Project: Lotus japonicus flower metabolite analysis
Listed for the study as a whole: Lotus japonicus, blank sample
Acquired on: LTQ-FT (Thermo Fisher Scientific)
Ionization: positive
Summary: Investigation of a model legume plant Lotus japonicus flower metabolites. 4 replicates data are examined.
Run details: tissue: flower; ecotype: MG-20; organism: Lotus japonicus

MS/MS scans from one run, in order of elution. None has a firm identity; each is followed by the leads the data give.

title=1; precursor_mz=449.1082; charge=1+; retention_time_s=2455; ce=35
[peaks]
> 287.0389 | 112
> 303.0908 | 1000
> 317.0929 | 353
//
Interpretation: Ion formula probably C21H21O11+. A better scan would help confirm this.

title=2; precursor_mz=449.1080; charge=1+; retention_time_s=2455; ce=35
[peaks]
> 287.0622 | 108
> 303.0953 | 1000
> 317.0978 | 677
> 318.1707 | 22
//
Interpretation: Ion formula probably C21H21O11+. A better scan would help confirm this. Some main peaks are unassigned, so the spectrum may be mixed.

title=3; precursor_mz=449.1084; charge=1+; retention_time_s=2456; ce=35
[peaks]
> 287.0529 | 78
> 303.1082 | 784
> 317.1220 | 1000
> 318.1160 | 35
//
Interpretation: Ion formula probably C21H21O11+. A better scan would help confirm this. Some main peaks are unassigned, so the spectrum may be mixed.

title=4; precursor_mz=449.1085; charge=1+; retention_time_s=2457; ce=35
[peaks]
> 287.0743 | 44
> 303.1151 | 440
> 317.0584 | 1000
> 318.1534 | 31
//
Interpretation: Ion formula probably C21H21O11+. A better scan would help confirm this. Some main peaks are unassigned, so the spectrum may be mixed.

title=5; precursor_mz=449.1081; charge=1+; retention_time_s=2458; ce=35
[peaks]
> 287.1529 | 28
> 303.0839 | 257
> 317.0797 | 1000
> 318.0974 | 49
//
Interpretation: Ion formula probably C21H21O11+. A better scan would help confirm this. (p = 0.71).
Possible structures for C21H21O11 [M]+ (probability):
- COc1cc(-c2[o+]c3cc(O)cc(O)c3cc2OC2OCC(O)C(O)C2O)cc(O)c1O 0.22
- something else 0.78
Annotated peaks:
- m/z 303.0839 C16H15O6+
- m/z 317.0797 C20H13O4+

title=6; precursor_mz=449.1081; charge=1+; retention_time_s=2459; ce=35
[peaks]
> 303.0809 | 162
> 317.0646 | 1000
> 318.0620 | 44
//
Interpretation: Ion formula probably C21H21O11+. (p = 0.72).
Possible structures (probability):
- COc1cc(-c2[o+]c3cc(O)cc(O)c3cc2OC2OCC(O)C(O)C2O)cc(O)c1O as [M]+ 0.34
- COc1cc(O)c2c(=O)c(OC3OCC(O)C(O)C3O)c(-c3ccc(O)c(O)c3)oc2c1 as [M+H]+ 0.04
- COc1cc(-c2[o+]c3cc(O)cc(O)c3cc2OC2OC(CO)C(O)C2O)cc(O)c1O as [M]+ 0.03
- something else 0.59
Annotated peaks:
- m/z 317.0646 C16H13O7+

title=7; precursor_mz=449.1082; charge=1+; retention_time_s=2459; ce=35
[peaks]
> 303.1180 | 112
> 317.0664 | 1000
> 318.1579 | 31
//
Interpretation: Ion formula probably C21H21O11+. Class: Flavonoids. (p = 0.86).
Possible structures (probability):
- COc1cc(-c2[o+]c3cc(O)cc(O)c3cc2OC2OCC(O)C(O)C2O)cc(O)c1O as [M]+ 0.34
- COc1cc(O)c2c(=O)c(OC3OCC(O)C(O)C3O)c(-c3ccc(O)c(O)c3)oc2c1 as [M+H]+ 0.04
- COc1c(-c2ccc(O)c(OC3OCC(O)C(O)C3O)c2)oc2cc(O)cc(O)c2c1=O as [M+H]+ 0.03
- something else 0.59
Annotated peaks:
- m/z 317.0664 C16H13O7+

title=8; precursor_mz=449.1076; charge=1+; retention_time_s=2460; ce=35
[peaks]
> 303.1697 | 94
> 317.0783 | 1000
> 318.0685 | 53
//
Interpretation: Ion formula probably C21H21O11+. A better scan would help confirm this. (p = 0.84).
Possible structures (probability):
- COc1cc(-c2[o+]c3cc(O)cc(O)c3cc2OC2OCC(O)C(O)C2O)cc(O)c1O as [M]+ 0.25
- COc1cc(O)c2c(=O)c(OC3OCC(O)C(O)C3O)c(-c3ccc(O)c(O)c3)oc2c1 as [M+H]+ 0.03
- COc1c(-c2ccc(O)c(OC3OCC(O)C(O)C3O)c2)oc2cc(O)cc(O)c2c1=O as [M+H]+ 0.03
- something else 0.69
Annotated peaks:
- m/z 317.0783 C20H13O4+

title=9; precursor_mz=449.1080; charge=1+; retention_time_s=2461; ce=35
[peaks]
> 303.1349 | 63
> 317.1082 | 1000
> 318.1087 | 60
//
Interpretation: Ion formula probably C21H21O11+. A better scan would help confirm this. Some main peaks are unassigned, so the spectrum may be mixed.

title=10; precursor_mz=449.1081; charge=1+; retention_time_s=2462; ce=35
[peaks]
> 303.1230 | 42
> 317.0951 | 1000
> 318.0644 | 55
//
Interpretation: Ion formula probably C21H21O11+. A better scan would help confirm this. Some main peaks are unassigned, so the spectrum may be mixed.

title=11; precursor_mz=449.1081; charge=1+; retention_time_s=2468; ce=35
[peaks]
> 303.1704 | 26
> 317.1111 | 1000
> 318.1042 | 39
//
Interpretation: Ion formula probably C21H21O11+. A better scan would help confirm this. Some main peaks are unassigned, so the spectrum may be mixed.

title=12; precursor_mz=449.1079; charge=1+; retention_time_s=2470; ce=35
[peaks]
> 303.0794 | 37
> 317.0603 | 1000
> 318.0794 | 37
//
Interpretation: Ion formula probably C21H21O11+. A better scan would help confirm this. Some main peaks are unassigned, so the spectrum may be mixed.

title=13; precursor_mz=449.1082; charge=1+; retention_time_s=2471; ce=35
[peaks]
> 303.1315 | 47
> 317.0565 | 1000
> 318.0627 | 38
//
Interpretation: Ion formula probably C21H21O11+. A better scan would help confirm this. Some main peaks are unassigned, so the spectrum may be mixed.

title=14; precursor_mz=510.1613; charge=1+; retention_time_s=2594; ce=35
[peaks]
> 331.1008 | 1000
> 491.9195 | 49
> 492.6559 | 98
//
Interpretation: Ion formula probably C23H28NO12+. A better scan would help confirm this. (p = 0.72).
Annotated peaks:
- m/z 331.1008 C14H19O9+

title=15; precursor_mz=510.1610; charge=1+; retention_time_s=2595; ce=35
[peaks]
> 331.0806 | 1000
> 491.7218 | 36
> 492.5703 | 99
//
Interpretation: Ion formula probably C23H28NO12+. (p = 0.74).
Annotated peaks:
- m/z 331.0806 C17H15O7+

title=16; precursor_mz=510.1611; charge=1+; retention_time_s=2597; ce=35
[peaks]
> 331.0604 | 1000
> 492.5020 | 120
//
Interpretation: Ion formula C23H28NO12+; adduct and structure open. A better scan would help confirm this. (p = 0.93).
Annotated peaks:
- m/z 331.0604 C20H11O5+

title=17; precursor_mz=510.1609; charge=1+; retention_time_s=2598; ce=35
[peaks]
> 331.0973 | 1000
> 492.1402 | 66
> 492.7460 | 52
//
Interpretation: Ion formula C23H28NO12+; adduct and structure open. A better scan would help confirm this. (p = 0.93).
Annotated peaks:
- m/z 331.0973 C21H15O4+

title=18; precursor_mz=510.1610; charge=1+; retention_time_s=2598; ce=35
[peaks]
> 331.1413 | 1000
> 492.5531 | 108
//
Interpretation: Ion formula C23H28NO12+; adduct and structure open. A better scan would help confirm this. (p = 0.93)

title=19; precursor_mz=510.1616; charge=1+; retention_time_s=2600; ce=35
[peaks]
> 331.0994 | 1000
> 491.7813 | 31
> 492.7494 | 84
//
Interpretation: Ion formula C23H28NO12+; adduct and structure open. A better scan would help confirm this. (p = 0.93)

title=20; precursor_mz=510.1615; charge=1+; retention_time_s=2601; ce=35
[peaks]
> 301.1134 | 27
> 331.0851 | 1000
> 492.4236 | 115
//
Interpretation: Ion formula C23H28NO12+; adduct and structure open. A better scan would help confirm this. (p = 0.93).
Annotated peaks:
- m/z 331.0851 C10H19O12+

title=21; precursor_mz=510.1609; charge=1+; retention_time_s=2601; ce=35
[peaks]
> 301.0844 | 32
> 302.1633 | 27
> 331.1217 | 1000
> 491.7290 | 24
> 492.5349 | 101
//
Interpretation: Ion formula C23H28NO12+; adduct and structure open. A better scan would help confirm this.

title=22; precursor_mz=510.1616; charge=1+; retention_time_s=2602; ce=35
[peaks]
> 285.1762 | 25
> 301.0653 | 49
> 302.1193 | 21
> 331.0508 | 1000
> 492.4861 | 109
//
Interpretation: Ion formula C23H28NO12+; adduct and structure open. A better scan would help confirm this. (p = 0.93)

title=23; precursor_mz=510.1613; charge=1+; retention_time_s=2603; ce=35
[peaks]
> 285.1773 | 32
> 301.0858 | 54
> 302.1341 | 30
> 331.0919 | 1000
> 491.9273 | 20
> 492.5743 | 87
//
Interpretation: Ion formula C23H28NO12+; adduct and structure open. A better scan would help confirm this. (p = 0.93).
Annotated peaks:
- m/z 301.0858 C20H13O3+

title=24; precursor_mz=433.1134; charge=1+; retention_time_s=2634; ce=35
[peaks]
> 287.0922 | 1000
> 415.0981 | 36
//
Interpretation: Ion formula probably C21H21O10+. (p = 0.69).
Annotated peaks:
- m/z 287.0922 C16H15O5+

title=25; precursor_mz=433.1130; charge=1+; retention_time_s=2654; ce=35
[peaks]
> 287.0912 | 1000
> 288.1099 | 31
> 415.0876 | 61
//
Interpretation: Ion formula probably C21H21O10+. (p = 0.64).
Annotated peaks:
- m/z 287.0912 C16H15O5+

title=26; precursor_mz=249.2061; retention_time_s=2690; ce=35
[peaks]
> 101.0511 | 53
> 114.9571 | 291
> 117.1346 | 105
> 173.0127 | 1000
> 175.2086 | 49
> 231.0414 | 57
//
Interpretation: Likely inorganic or metal-containing ion. A better scan would help confirm this. (p = 0.78)

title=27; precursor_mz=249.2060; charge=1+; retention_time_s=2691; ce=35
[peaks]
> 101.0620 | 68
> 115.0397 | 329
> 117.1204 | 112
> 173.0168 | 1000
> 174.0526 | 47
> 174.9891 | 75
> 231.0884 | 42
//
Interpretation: Likely inorganic or metal-containing ion. A better scan would help confirm this. (p = 0.78)

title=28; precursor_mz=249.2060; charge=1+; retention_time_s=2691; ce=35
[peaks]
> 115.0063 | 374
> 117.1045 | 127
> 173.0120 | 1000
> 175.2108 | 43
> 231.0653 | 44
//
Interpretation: Likely inorganic or metal-containing ion. A better scan would help confirm this. (p = 0.78)

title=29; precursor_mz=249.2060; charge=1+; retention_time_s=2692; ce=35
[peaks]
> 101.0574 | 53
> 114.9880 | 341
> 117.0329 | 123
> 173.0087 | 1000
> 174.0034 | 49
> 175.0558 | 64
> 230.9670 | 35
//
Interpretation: Likely inorganic or metal-containing ion. A better scan would help confirm this. (p = 0.78)

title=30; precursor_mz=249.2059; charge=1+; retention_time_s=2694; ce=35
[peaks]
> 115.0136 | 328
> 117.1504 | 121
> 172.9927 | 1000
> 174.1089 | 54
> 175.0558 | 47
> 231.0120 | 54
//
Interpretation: Likely inorganic or metal-containing ion. A better scan would help confirm this. (p = 0.78)

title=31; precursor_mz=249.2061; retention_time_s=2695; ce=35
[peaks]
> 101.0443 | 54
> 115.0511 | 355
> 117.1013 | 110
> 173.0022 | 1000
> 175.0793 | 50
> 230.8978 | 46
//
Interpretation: Likely inorganic or metal-containing ion. A better scan would help confirm this. (p = 0.78)

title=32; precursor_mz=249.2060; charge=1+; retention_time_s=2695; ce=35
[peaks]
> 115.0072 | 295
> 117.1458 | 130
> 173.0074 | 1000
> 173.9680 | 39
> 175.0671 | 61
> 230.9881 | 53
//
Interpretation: Likely inorganic or metal-containing ion. A better scan would help confirm this. (p = 0.78)

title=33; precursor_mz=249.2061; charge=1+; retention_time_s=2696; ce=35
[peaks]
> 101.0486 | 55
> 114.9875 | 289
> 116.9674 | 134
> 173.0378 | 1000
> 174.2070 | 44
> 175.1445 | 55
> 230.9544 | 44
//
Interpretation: Likely inorganic or metal-containing ion. A better scan would help confirm this. (p = 0.78)

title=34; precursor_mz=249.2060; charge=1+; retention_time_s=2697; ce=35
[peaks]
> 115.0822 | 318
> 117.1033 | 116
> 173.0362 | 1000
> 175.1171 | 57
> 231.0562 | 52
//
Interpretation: Likely inorganic or metal-containing ion. A better scan would help confirm this. (p = 0.78)
